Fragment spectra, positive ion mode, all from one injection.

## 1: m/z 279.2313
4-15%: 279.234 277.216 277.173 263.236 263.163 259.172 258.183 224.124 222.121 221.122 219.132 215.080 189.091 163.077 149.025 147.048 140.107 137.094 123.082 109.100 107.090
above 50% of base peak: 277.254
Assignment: Tentative composition C18H31O2+. Some main peaks are unassigned, so the spectrum may be mixed. Retention time: 7.1 min.

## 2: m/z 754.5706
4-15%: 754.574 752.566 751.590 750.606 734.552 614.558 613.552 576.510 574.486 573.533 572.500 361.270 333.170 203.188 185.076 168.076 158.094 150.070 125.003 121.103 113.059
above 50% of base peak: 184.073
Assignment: Tentative composition C43H81NO7P+. Retention time: 9.8 min.
Annotated peaks: 113.059 C6H9O2+; 184.073 C5H15NO4P+; 574.486 C36H64NO4+; 576.510 C33H71NO4P+; 754.574 precursor

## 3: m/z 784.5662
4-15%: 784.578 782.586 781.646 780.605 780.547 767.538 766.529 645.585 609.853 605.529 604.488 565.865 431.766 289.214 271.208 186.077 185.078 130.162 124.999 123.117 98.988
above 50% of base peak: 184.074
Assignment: Tentative composition C44H83NO6PS+. Class: Glycerophospholipids. Retention time: 10.1 min.
Annotated peaks: 123.117 C9H15+; 184.074 C5H15NO4P+; 767.538 C44H80O6PS+ (NH3 lost); 784.578 precursor

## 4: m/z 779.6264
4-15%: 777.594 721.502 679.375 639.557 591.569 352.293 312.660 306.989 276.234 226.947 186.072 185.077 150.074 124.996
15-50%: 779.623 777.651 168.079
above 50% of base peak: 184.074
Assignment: Tentative composition C42H88N2O8P+. Retention time: 14.2 min.
Annotated peaks: 168.079 C5H15NO3P+; 184.074 C5H15NO4P+; 276.234 C18H30NO+; 779.623 precursor

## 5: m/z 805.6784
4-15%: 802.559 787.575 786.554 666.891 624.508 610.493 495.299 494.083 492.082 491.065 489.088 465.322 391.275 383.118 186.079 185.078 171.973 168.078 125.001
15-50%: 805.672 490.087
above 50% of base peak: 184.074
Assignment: Probably PC O-37:1, C45H90NO7P, as [M+NH4]+. Retention time: 8.9 min.
Annotated peaks: 125.001 C2H6O4P+; 168.078 C5H15NO3P+; 184.074 C5H15NO4P+; 805.672 precursor

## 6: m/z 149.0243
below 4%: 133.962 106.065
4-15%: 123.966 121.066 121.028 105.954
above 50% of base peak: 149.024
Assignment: Likely inorganic or metal-containing ion. Retention time: 10.4 min.

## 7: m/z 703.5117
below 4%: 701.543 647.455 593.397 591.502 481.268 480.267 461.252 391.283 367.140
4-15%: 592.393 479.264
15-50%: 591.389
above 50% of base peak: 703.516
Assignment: Formula candidates: C40H72NaO8+ (73% of fragment height). Retention time: 12.6 min.

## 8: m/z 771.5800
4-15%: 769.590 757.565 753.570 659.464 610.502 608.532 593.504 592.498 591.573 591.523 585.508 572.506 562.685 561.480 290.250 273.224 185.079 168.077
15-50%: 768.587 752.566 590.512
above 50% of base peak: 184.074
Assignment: Mass differences fit H2O to 753.570. Retention time: 9.8 min.

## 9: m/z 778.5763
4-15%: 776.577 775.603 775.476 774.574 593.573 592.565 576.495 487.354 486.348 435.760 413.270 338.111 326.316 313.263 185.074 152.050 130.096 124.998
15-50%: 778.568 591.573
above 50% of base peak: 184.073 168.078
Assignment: Tentative composition C45H81NO7P+. Class: Glycerophospholipids. Retention time: 10.6 min.
Annotated peaks: 152.050 C11H6N+; 168.078 C5H15NO3P+; 184.073 C5H15NO4P+; 487.354 C27H52O5P+; 591.573 C39H75O3+; 592.565 C38H74NO3+; 778.568 precursor

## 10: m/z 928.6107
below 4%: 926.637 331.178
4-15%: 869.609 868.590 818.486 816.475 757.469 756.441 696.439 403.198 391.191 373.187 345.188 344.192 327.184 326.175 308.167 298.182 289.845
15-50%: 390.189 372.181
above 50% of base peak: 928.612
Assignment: Mass differences fit C2H4O2 to 868.590. Retention time: 11.6 min.

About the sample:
Organism: Tunicata
MS platform: Bruker Maxis qTOF
Preparation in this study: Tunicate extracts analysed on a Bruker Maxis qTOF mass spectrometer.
Study design: Extracts of South African tunicates were profiled by LC-MS/MS for molecular networking. The runs are individual collected specimens with no designed comparison.
Method: Bruker Maxis qTOF
Setting: South Africa marine collection
Material: tunicate extract
Data set: South African Tunicate Collection
Accession: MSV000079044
